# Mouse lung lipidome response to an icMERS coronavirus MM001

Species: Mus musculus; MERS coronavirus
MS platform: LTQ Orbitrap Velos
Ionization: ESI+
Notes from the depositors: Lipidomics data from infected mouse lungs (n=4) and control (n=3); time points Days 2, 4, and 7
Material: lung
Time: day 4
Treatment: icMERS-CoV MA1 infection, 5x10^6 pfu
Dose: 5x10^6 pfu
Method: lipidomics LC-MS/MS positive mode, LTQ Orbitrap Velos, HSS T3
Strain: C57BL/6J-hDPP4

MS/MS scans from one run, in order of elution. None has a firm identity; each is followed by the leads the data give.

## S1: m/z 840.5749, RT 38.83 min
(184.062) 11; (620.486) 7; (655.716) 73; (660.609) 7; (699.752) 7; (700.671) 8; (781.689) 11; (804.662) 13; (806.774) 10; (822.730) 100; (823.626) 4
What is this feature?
Tentative composition C46H83NO10P+. Much of the strong signal is not assigned to this ion.

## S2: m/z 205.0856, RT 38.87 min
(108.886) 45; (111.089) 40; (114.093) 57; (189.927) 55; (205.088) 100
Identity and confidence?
Tentative composition C12H13O3+.

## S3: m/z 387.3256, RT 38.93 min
(173.096) 15 = C12H13O+; (201.127) 78 = C14H17O+ (loss of C12H26O); (219.138) 5 = C14H19O2+ (loss of C12H24); (387.326) 100 = precursor
Annotation?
Tentative composition C26H43O2+.

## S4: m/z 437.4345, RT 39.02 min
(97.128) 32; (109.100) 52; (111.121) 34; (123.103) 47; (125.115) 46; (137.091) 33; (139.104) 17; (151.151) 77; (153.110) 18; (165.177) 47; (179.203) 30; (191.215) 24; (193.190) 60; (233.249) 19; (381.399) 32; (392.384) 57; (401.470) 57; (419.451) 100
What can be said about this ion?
The ion is C29H57O2+. This scan alone may not settle the call. Much of the strong signal is not assigned to this ion.

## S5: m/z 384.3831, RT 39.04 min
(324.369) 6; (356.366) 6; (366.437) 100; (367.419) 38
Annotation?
The ion is C24H50NO2+. Much of the strong signal is not assigned to this ion.

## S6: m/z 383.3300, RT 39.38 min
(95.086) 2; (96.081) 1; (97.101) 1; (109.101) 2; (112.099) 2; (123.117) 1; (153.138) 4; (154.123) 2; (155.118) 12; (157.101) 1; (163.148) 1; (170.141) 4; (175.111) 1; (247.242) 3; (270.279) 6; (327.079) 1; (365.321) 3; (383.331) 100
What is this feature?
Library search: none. No confident formula. Precursor loses H2O to 365.321. By mass alone: 163.148 C12H19+, 157.101 C12H13+, 153.138 C9H17N2+, 123.117 C9H15+, 109.101 C8H13+, 97.101 C7H13+, 96.081 C6H10N+, 95.086 C7H11+.

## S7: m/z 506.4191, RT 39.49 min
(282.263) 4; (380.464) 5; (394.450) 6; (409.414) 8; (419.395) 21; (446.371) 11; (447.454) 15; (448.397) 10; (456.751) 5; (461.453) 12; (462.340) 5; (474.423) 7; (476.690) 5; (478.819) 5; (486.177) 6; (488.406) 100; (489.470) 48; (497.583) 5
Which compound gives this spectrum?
Tentative composition C31H56NO4+.

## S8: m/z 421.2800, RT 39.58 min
(251.081) 25 = C15H11N2O2+ (loss of C12H26); (308.152) 32 = C19H20N2O2+•; (309.160) 36 = C19H21N2O2+ (loss of C8H16); (322.163) 4; (350.198) 57 = C22H26N2O2+•; (351.205) 4; (403.275) 3 = C27H35N2O+ (loss of H2O); (421.284) 100 = precursor
Annotation?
C27H37N2O2+; most likely C27H36N2O2 as [M+H]+. No structure assigned.
Ranked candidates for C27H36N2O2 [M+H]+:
  CCCCCCCCNc1ccc(NCCCCC)c2c1C(=O)c1ccccc1C2=O (in silico): 0.16
  CCCCC(CC)CNc1ccc(NCCC(C)C)c2c1C(=O)c1ccccc1C2=O: 0.12
  something else: 0.72

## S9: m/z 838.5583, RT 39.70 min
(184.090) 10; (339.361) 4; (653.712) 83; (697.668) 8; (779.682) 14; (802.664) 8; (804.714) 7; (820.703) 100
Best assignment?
Tentative composition C46H81NO10P+. Much of the strong signal is not assigned to this ion.

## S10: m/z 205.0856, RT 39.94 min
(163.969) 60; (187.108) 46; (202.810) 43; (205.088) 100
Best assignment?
Tentative composition C12H13O3+.

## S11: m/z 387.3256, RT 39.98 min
(173.096) 24 = C12H13O+; (177.091) 5 = C11H13O2+; (201.127) 100 = C14H17O+ (loss of C12H26O); (219.138) 7 = C14H19O2+ (loss of C12H24); (387.325) 97 = precursor
What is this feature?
Tentative composition C26H43O2+.

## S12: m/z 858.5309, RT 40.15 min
(91.054) 5 = C7H7+; (93.070) 4 = C7H9+; (95.085) 5 = C7H11+; (105.070) 5 = C8H9+; (119.085) 8 = C9H11+; (131.085) 5 = C10H11+; (133.101) 5 = C10H13+; (184.073) 100 = C5H15NO4P+; (203.179) 4 = C15H23+; (207.998) 6; (387.289) 11 = C25H39O3+; (673.517) 17
Annotation?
C48H77NO10P+; most likely C48H76NO10P as [M+H]+. No structure assigned.

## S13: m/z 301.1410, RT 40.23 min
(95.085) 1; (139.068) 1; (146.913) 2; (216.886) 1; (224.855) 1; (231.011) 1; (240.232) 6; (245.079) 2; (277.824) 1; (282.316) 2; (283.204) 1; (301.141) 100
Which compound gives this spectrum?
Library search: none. No confident formula. Precursor loses C4H8 to 245.079. By mass alone: 95.085 C7H11+.

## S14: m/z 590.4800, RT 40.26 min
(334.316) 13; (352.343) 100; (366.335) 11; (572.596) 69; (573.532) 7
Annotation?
The ion is C33H68NO5S+. This scan alone may not settle the call.

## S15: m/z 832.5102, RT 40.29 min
(91.054) 8 = C7H7+; (93.070) 7 = C7H9+; (95.086) 10 = C7H11+; (105.070) 9 = C8H9+; (109.101) 6 = C8H13+; (119.085) 10 = C9H11+; (121.101) 7 = C9H13+; (131.085) 8 = C10H11+; (133.101) 13 = C10H13+; (171.116) 5 = C13H15+; (184.073) 100 = C5H15NO4P+; (203.179) 12 = C15H23+; (207.998) 17; (269.226) 7 = C20H29+; (355.070) 9; (361.274) 26 = C23H37O3+; (374.269) 5 = C23H36NO3+; (647.500) 28
Best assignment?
A weak lead: PS 40:8, C46H74NO10P, [M+H]+.

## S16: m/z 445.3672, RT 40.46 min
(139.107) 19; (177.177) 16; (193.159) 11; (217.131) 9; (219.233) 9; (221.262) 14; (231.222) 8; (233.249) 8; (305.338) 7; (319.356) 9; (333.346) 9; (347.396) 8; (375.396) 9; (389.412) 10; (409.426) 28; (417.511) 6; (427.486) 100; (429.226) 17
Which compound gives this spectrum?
Tentative composition C29H49O3+. This scan alone may not settle the call. Much of the strong signal is not assigned to this ion.

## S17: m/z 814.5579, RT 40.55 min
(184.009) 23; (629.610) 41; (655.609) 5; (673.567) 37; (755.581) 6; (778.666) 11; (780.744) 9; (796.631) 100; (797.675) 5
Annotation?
Tentative composition C44H81NO10P+.

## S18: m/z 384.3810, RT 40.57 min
(310.310) 42 = C20H40NO+ (loss of C4H10O); (323.331) 24 = C22H43O+ (loss of C2H7NO); (366.373) 100 = C24H48NO+ (loss of H2O)
What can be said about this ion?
A weak lead: NAE 22:0, C24H49NO2, [M+H]+.

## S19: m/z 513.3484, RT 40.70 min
(401.224) 18 = C24H34O3P+ (loss of C8H16); (457.286) 100 = C28H42O3P+ (loss of C4H8); (513.348) 14 = precursor
What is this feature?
Tentative composition C32H50O3P+.
Ranked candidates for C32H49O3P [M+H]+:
  CC(C)COp1oc2c(C(C)(C)C)cc(C(C)(C)C)cc2c2cc(C(C)(C)C)cc(C(C)(C)C)c2o1: 0.12
  CCCCOp1oc2c(C(C)(C)C)cc(C(C)(C)C)cc2c2cc(C(C)(C)C)cc(C(C)(C)C)c2o1 (in silico): 0.08
  CC(C)COp1oc2c(CC(C)C)cc(CC(C)C)cc2c2cc(CC(C)C)cc(CC(C)C)c2o1: 0.04
  something else: 0.76

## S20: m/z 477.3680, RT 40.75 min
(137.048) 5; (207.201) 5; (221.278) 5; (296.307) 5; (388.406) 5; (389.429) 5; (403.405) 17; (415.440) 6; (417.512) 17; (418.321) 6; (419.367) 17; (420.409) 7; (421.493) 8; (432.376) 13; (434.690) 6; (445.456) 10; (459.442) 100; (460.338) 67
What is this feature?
Tentative composition C28H49N2O4+.

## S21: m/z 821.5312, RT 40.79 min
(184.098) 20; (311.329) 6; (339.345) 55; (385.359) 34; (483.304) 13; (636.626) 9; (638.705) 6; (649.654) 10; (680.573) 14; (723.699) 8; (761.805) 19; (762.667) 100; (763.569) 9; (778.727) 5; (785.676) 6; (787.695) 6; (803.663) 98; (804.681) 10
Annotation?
Tentative composition C46H78O10P+. This scan alone may not settle the call. Much of the strong signal is not assigned to this ion.

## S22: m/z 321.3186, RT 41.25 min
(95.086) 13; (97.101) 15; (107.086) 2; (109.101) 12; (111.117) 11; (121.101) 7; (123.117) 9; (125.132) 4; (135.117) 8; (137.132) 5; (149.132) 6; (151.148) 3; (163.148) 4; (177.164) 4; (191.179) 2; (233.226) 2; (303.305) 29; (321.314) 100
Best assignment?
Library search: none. No confident formula. By mass alone: 121.101 C9H13+, 111.117 C8H15+, 109.101 C8H13+, 107.086 C8H11+, 97.101 C7H13+, 95.086 C7H11+.

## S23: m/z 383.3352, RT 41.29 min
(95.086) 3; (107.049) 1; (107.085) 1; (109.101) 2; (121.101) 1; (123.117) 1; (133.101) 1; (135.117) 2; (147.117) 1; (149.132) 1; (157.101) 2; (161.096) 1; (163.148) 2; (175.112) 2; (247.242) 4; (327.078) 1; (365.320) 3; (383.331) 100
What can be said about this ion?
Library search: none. No confident formula. By mass alone: 163.148 C12H19+, 157.101 C12H13+, 149.132 C11H17+, 147.117 C11H15+, 135.117 C10H15+, 133.101 C10H13+, 123.117 C9H15+, 121.101 C9H13+, 109.101 C8H13+, 107.085 C8H11+, 95.086 C7H11+.

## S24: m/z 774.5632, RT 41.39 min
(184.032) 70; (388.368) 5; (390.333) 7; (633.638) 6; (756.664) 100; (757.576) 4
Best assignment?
Tentative composition C42H81NO9P+. Much of the strong signal is not assigned to this ion.

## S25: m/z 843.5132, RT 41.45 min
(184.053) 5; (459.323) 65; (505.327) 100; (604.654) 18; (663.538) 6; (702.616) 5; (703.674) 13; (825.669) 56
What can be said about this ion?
Tentative composition C46H77NaO10P+.
